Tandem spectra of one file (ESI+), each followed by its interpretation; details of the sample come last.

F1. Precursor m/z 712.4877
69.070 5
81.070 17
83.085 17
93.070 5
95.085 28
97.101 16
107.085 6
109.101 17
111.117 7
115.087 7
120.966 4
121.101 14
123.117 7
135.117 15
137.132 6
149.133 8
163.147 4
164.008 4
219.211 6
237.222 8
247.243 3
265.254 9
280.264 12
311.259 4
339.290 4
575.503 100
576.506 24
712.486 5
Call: Likely the lipid PE 32:1 (C37H72NO8P, [M+Na]+). Another ion of the same compound would help confirm this. Retention 20.0 min.
Peaks:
- 69.070 C5H9+
- 81.070 C6H9+
- 83.085 C6H11+
- 93.070 C7H9+
- 95.085 C7H11+
- 97.101 C7H13+
- 107.085 C8H11+
- 109.101 C8H13+
- 111.117 C8H15+
- 121.101 C9H13+
- 123.117 C9H15+
- 135.117 C10H15+
- 137.132 C10H17+
- 149.133 C11H17+
- 163.147 C12H19+
- 219.211 C16H27+
- 237.222 C16H29O+
- 265.254 C18H33O+
- 280.264 C18H34NO+
- 311.259 C19H35O3+
- 339.290 C21H39O3+
- 575.503 C35H68NaO4+ (loss of C2H4NO4P)
- 712.486 precursor

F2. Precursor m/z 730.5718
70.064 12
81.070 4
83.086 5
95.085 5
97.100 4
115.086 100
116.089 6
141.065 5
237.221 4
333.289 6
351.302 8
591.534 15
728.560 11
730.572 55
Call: Fragments with one fitting formula: 141.065 C6H9N2O2+, 115.086 C5H11N2O+, 95.085 C7H11+, 83.086 C6H11+, 70.064 C4H8N+. Retention 20.2 min.

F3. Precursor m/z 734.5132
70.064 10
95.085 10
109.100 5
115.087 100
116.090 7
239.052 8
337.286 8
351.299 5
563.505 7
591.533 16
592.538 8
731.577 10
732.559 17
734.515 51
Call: Fragments with one fitting formula: 115.087 C5H11N2O+, 95.085 C7H11+, 70.064 C4H8N+. Retention 20.2 min.

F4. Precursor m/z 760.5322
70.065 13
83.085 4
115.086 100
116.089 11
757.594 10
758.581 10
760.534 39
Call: Fragments with one fitting formula: 115.086 C5H11N2O+, 70.065 C4H8N+. Retention 20.3 min.

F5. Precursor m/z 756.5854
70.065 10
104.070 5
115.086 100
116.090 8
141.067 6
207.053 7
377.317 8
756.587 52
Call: Fragments with one fitting formula: 115.086 C5H11N2O+, 104.070 C4H10NO2+, 70.065 C4H8N+. Retention 20.3 min.

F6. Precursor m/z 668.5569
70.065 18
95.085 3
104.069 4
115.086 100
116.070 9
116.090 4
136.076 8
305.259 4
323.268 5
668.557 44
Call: Fragments with one fitting formula: 116.070 C5H10NO2+, 115.086 C5H11N2O+, 70.065 C4H8N+. Possible markers: 70.065 (proline immonium). Retention 20.4 min.

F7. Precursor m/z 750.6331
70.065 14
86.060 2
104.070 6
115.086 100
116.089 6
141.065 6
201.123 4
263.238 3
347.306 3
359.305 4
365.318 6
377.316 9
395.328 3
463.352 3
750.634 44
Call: Fragments with one fitting formula: 141.065 C6H9N2O2+, 115.086 C5H11N2O+, 104.070 C4H10NO2+, 70.065 C4H8N+. Retention 20.4 min.

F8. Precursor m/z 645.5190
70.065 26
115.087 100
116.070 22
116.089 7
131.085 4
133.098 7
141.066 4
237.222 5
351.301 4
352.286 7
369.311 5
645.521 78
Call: Tentatively CCC=CCC=CCC=CCC=CCCCCC(=O)OC(CCCCCCCC)CCCCCCC(=O)NC(CCCN)C(=O)O or a related isomer (C39H68N2O5, [M+H]+). Class: Carboxylic acids and derivatives. Retention 20.5 min.
Chance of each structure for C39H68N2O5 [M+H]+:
- CCC=CCC=CCC=CCC=CCCCCC(=O)OC(CCCCCCCC)CCCCCCC(=O)NC(CCCN)C(=O)O: 56%
- CCC=CCC=CCC=CCC=CCCCCCCC(=O)OC(CCCCCC)CCCCCCC(=O)NC(CCCN)C(=O)O: 4%
- CCC=CCC=CCC=CCC=CCCC(=O)OC(CCCCCCCCC)CCCCCCCC(=O)NC(CCCN)C(=O)O: 4%
- other: 36%
Peaks:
- 70.065 C4H8N+
- 115.087 C5H11N2O+
- 116.070 C5H10NO2+
- 133.098 C5H13N2O2+
- 237.222 C16H29O+
- 351.301 C21H39N2O2+
- 352.286 C21H38NO3+
- 369.311 C21H41N2O3+
- 645.521 precursor

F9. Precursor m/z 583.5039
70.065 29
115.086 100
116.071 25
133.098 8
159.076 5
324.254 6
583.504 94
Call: Tentatively CCCCCCCCCCCCCCC(=O)OC(CCCCCC)CCCCCCC(=O)NC(CCCN)C(=O)O or a related isomer (C34H66N2O5, [M+H]+). Retention 20.6 min.
Chance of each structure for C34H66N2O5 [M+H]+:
- CCCCCCCCCCCCCCC(=O)OC(CCCCCC)CCCCCCC(=O)NC(CCCN)C(=O)O: 15%
- CCCCCCCCCCCC(CC(=O)NC(CCCN)C(=O)O)OC(=O)CCCCCCCCCCCC(C)C (in silico): 5%
- other: 80%
Peaks:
- 70.065 C4H8N+
- 115.086 C5H11N2O+
- 116.071 C5H10NO2+
- 133.098 C5H13N2O2+
- 159.076 C6H11N2O3+
- 324.254 C19H34NO3+
- 583.504 precursor

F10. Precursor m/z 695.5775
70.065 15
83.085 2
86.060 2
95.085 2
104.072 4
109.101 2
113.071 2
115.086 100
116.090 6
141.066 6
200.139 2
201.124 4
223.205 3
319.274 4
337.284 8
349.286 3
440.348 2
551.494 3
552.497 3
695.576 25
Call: Fragments with one fitting formula: 115.086 C5H11N2O+, 70.065 C4H8N+. Retention 20.6 min.

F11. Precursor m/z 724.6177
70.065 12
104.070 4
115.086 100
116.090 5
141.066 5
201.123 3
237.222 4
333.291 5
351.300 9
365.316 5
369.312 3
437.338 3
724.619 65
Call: Fragments with one fitting formula: 141.066 C6H9N2O2+, 115.086 C5H11N2O+, 70.065 C4H8N+. Retention 20.7 min.

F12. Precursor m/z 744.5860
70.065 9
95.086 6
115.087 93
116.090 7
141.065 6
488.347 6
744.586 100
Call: Fragments with one fitting formula: 115.087 C5H11N2O+, 95.086 C7H11+, 70.065 C4H8N+. Retention 20.7 min.

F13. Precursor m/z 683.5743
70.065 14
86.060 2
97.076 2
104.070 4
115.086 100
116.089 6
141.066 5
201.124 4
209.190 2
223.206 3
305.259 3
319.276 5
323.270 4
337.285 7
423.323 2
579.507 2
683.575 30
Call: Fragments with one fitting formula: 115.086 C5H11N2O+, 70.065 C4H8N+. Retention 20.9 min.

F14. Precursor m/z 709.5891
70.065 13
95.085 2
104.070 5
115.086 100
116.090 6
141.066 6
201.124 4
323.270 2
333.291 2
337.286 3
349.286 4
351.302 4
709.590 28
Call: Fragments with one fitting formula: 141.066 C6H9N2O2+, 115.086 C5H11N2O+, 70.065 C4H8N+. Retention 21.0 min.

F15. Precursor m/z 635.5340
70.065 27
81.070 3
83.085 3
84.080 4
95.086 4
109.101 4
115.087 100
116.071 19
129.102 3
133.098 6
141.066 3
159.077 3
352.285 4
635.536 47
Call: Best ion formula, uncertain: C38H71N2O5+. Retention 21.1 min.
Chance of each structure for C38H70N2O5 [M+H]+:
- CCCCCC=CCC=CCCCCCCCCCCCC(=O)OC(CCCC)CCCCCC(=O)NC(CCCN)C(=O)O: 6%
- CCCCCCC=CCC=CCCCCCCCC(=O)OC(CCCCCC)CCCCCCC(=O)NC(CCCN)C(=O)O: 4%
- CCCCCC=CCC=CCCCCCCCCCC(=O)OC(CCCCCC)CCCCCC(=O)NC(CCCN)C(=O)O: 4%
- CCCCCCC=CCC=CCCCCCCCCCC(=O)OC(CCCCC)CCCCCC(=O)NC(CCCN)C(=O)O: 4%
- other: 82%
Peaks:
- 70.065 C4H8N+
- 95.086 C7H11+
- 115.087 C5H11N2O+
- 116.071 C5H10NO2+
- 133.098 C5H13N2O2+
- 635.536 precursor

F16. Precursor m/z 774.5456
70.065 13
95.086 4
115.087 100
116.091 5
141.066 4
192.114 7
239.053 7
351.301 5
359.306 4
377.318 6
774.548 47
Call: Fragments with one fitting formula: 115.087 C5H11N2O+, 70.065 C4H8N+. Retention 21.1 min.

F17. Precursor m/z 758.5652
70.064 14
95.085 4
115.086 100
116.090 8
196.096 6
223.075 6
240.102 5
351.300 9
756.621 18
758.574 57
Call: Fragments with one fitting formula: 115.086 C5H11N2O+, 70.064 C4H8N+. Retention 21.2 min.

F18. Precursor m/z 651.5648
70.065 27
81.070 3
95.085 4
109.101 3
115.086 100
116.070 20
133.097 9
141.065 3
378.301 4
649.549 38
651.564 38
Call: Tentatively CCCCCCCCC=CCCCCCCCCCCCC(=O)OC(CCCCC)CCCCCC(=O)NC(CCCN)C(=O)O or a related isomer (C39H74N2O5, [M+H]+). Retention 21.3 min.
Peaks:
- 70.065 C4H8N+
- 95.085 C7H11+
- 115.086 C5H11N2O+
- 116.070 C5H10NO2+
- 133.097 C5H13N2O2+
- 651.564 precursor

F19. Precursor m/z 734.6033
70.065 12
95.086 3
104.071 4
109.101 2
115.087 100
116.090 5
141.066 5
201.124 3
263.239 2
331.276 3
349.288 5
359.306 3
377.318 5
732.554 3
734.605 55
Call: Fragments with one fitting formula: 141.066 C6H9N2O2+, 115.087 C5H11N2O+, 70.065 C4H8N+. Retention 21.3 min.

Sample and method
Organism or sample type: Vibrio coralliilyticus
Mass spectrometer: impact II
Extract: fresh (wet) material
Material: bacterial culture from coral isolate
Accession: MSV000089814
